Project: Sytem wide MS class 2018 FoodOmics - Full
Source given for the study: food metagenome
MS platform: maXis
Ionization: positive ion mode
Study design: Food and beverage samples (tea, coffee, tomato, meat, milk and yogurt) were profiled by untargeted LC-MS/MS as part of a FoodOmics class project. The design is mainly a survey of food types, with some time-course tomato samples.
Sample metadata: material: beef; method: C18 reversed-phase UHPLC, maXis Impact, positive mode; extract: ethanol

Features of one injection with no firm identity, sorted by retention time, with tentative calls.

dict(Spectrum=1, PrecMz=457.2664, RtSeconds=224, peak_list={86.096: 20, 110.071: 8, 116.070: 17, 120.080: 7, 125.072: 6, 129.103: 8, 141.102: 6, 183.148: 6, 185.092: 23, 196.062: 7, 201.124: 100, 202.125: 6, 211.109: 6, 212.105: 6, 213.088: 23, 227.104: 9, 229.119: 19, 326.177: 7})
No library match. No formula scored well. Low-mass fragments fit 141.102 C7H13N2O+, 125.072 C6H9N2O+, 120.080 C8H10N+, 116.070 C5H10NO2+, 86.096 C5H12N+. Often a marker: 86.096 (leucine or isoleucine immonium); isomers are possible.

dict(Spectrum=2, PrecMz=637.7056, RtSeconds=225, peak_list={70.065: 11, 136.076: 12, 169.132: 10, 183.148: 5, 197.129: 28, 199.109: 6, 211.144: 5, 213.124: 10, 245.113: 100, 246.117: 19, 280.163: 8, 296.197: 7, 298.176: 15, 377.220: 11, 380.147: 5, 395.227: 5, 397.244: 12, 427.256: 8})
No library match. No formula scored well. Low-mass fragments fit 136.076 C8H10NO+, 70.065 C4H8N+.

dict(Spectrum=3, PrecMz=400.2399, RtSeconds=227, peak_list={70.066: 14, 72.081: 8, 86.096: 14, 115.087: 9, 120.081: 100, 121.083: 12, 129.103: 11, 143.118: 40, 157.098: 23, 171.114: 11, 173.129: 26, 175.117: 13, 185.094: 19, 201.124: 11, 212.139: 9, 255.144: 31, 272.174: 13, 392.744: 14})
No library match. No formula scored well. Low-mass fragments fit 120.081 C8H10N+, 115.087 C5H11N2O+, 86.096 C5H12N+, 72.081 C4H10N+, 70.066 C4H8N+. Often a marker: 120.081 (phenylalanine immonium); isomers are possible.

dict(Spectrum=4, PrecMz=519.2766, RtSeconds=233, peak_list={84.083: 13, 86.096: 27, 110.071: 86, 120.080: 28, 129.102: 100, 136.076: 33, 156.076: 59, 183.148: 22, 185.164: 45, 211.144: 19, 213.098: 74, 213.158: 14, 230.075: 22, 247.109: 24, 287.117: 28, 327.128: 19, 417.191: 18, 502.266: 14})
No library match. No formula scored well. Low-mass fragments fit 136.076 C8H10NO+, 120.080 C8H10N+, 86.096 C5H12N+. Often a marker: 136.076 (tyrosine immonium), 120.080 (phenylalanine immonium), 86.096 (leucine or isoleucine immonium); isomers are possible.

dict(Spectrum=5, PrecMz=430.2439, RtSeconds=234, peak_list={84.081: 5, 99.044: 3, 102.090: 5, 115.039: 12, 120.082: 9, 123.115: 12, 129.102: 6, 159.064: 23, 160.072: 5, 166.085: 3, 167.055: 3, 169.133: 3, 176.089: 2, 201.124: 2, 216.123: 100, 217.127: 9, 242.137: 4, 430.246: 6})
[M+H]+ of C21H35NO8, probably COC(=O)CCC(=O)OCCN1C(C)(C)CC(OC(=O)CCC(=O)OC)CC1(C)C. Confidence 0.77.
Ranked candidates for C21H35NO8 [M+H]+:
0.77 COC(=O)CCC(=O)OCCN1C(C)(C)CC(OC(=O)CCC(=O)OC)CC1(C)C
0.23 none of these
Peak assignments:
84.081 C5H10N+ tetrahydropyridinium (piperidine type)
102.090 C5H12NO+
115.039 C5H7O3+ (*C(=O)CCC(=O)OC)
159.064 C7H11O4+ (*CCOC(=O)CCC(=O)OC)
216.123 C10H18NO4+
242.137 C12H20NO4+
430.246 precursor

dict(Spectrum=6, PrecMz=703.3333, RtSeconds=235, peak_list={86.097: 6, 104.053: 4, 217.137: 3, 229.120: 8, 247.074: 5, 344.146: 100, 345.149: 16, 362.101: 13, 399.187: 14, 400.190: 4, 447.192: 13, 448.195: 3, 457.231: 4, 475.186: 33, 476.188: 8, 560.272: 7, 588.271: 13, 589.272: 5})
C30H51N6O11S+; most likely C30H50N6O11S as [M+H]+. No structure assigned. Confidence 0.81.
Peak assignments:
86.097 C5H12N+
229.120 C11H13N6+
475.186 C19H31N4O8S+
588.271 C25H42N5O9S+

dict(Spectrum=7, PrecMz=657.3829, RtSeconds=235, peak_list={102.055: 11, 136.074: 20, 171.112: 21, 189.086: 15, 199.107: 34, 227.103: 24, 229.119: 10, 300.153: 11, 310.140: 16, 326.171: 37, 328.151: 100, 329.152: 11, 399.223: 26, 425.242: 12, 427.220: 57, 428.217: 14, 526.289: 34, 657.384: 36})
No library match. No formula scored well. Low-mass fragments fit 102.055 C4H8NO2+.

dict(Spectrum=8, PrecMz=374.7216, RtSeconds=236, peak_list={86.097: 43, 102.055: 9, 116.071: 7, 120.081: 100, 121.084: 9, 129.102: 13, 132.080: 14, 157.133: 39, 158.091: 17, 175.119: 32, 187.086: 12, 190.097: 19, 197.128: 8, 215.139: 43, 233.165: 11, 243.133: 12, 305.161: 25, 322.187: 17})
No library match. No formula scored well. Low-mass fragments fit 132.080 C9H10N+, 120.081 C8H10N+, 116.071 C5H10NO2+, 102.055 C4H8NO2+, 86.097 C5H12N+. Often a marker: 120.081 (phenylalanine immonium), 86.097 (leucine or isoleucine immonium); isomers are possible.

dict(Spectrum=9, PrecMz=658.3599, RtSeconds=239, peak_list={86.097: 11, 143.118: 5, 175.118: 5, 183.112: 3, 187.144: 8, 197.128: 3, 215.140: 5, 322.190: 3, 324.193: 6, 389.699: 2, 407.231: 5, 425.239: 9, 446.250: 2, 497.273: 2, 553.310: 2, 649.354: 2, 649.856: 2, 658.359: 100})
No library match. No formula scored well. Low-mass fragments fit 143.118 C7H15N2O+, 86.097 C5H12N+. Often a marker: 86.097 (leucine or isoleucine immonium); isomers are possible.

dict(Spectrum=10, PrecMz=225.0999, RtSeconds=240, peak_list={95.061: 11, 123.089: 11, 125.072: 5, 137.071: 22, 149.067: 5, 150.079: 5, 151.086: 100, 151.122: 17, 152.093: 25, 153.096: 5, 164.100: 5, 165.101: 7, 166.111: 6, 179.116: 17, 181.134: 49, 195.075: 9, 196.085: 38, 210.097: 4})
[M+Na]+ of C12H14N2O, probably N-Acetyltryptamine, CC(=O)NCCc1c[nH]c2ccccc12. Likely class: Indoles and derivatives. Another ion of the same compound would help confirm this. Confidence 0.87.
Peak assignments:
95.061 C5H7N2+
137.071 C7H9N2O+ (loss of C5H5Na)
151.086 C8H11N2O+ (loss of C4H3Na)
152.093 C8H12N2O+•
165.101 C9H13N2O+ (loss of C3HNa)

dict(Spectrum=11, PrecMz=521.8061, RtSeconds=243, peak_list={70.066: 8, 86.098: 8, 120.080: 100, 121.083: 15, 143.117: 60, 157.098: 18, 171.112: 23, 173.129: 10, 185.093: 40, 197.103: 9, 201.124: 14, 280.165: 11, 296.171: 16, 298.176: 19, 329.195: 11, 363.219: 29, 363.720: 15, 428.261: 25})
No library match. No formula scored well. Low-mass fragments fit 120.080 C8H10N+, 70.066 C4H8N+. Often a marker: 120.080 (phenylalanine immonium); isomers are possible.

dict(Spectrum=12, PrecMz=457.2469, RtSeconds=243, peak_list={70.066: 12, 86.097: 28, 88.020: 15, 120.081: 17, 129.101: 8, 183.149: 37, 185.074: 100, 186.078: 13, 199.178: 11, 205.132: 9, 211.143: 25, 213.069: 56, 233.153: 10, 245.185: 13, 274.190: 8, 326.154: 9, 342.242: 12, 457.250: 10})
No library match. No formula scored well. Low-mass fragments fit 120.081 C8H10N+, 86.097 C5H12N+. Often a marker: 120.081 (phenylalanine immonium), 86.097 (leucine or isoleucine immonium); isomers are possible.

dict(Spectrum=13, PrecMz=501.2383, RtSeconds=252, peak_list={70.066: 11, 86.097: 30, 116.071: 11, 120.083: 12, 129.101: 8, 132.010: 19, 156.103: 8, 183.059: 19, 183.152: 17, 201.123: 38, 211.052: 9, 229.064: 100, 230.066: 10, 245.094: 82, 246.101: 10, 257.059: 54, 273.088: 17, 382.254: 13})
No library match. No formula scored well. Low-mass fragments fit 116.071 C5H10NO2+, 86.097 C5H12N+. Often a marker: 86.097 (leucine or isoleucine immonium); isomers are possible.

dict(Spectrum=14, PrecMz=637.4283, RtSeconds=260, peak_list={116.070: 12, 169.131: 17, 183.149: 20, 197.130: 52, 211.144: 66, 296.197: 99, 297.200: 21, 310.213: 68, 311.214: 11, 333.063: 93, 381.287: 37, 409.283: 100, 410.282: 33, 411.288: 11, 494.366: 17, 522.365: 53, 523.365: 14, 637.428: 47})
C32H57N6O7+; most likely C32H56N6O7 as [M+H]+. No structure assigned. Confidence 0.88.
Peak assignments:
116.070 C5H10NO2+
183.149 C10H19N2O+
211.144 C11H19N2O2+
310.213 C16H28N3O3+
409.283 C21H37N4O4+
522.365 C27H48N5O5+
637.428 precursor

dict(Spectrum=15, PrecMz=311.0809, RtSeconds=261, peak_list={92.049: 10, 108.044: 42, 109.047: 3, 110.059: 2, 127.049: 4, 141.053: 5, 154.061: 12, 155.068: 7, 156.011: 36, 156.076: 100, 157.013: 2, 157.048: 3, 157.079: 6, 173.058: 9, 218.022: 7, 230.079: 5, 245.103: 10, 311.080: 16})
[M+H]+ of C12H14N4O4S, probably Sulfadimethoxine, COc1cc(NS(=O)(=O)c2ccc(N)cc2)nc(OC)n1. Confidence 0.79.
Ranked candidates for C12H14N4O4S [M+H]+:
0.79 Sulfadimethoxine, COc1cc(NS(=O)(=O)c2ccc(N)cc2)nc(OC)n1
0.09 sulphamoprine, COc1cc(OC)nc(NS(=O)(=O)c2ccc(N)cc2)n1
0.05 Sulfadoxine, COc1ncnc(NS(=O)(=O)c2ccc(N)cc2)c1OC
0.07 none of these
Peak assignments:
92.049 C6H6N+ (*c1ccc(N)cc1)
108.044 C6H6NO+
154.061 C6H8N3O2+ (*Nc1cc(OC)nc(OC)n1)
156.011 C6H6NO2S+ (*S(=O)(=O)c1ccc(N)cc1)
156.076 C6H10N3O2+ (*Nc1cc(OC)nc(OC)n1)
218.022 C6H8N3O4S+ (*S(=O)(=O)Nc1cc(OC)nc(OC)n1)
245.103 C12H13N4O2+ (loss of H2O2S)
311.080 precursor
